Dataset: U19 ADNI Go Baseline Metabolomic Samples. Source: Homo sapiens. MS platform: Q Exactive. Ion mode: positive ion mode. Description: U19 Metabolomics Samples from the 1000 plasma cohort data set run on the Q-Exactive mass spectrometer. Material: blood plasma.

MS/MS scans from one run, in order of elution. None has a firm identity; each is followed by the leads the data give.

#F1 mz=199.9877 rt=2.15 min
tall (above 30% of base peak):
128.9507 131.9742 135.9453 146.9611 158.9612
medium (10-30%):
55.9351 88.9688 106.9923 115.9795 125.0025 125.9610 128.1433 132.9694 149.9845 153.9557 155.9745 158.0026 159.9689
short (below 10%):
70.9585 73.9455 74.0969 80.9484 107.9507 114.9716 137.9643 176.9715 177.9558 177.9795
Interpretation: Likely inorganic or metal-containing ion.

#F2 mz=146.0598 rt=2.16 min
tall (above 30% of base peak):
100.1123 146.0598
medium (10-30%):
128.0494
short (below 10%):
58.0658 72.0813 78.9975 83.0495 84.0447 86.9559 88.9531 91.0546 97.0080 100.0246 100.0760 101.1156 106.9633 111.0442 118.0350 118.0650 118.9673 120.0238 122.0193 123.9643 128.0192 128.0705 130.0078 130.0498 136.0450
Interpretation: The ion is C9H8NO+.

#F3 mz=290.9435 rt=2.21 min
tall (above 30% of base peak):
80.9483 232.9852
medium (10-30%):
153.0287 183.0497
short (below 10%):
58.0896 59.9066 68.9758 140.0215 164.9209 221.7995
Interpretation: Likely inorganic or metal-containing ion.

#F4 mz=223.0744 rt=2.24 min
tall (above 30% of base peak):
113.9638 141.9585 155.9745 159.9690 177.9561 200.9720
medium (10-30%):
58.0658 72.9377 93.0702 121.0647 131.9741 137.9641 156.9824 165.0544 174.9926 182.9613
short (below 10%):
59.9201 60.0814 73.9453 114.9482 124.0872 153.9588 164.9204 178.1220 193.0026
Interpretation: Small ions: 121.0647 C8H9O+, 93.0702 C7H9+. No confident formula. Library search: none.

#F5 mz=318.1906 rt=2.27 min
tall (above 30% of base peak):
85.0288 [C4H5O2+] 157.0856 [C8H13O3+] 175.0962 [C8H15O4+] 318.1905 [C15H28NO6+ (precursor)]
medium (10-30%):
60.0815 [C3H10N+] 83.0860 [C6H11+] 111.0805 [C7H11O+] 139.0749 [C8H11O2+] 259.1170 [C12H19O6+ (loss of C3H9N)]
short (below 10%):
86.0321 129.0911 [C7H13O2+] 144.1015 [C7H14NO2+] 158.0893 176.0997 260.1208
Interpretation: Tentatively the lipid CAR 8:1;O2 (C15H27NO6, [M+H]+).

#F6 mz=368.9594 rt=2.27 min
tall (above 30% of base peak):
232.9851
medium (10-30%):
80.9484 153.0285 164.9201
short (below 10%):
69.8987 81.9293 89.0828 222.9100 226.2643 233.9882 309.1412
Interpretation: Likely inorganic or metal-containing ion.

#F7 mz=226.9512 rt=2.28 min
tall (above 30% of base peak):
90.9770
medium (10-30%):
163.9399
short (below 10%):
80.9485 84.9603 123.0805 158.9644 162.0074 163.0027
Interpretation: Likely inorganic or metal-containing ion.

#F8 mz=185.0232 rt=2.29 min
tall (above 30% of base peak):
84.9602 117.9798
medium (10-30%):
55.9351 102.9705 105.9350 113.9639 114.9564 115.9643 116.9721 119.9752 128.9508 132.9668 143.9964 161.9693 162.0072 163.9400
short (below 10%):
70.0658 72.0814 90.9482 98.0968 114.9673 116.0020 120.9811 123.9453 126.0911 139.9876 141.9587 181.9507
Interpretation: Likely inorganic or metal-containing ion.
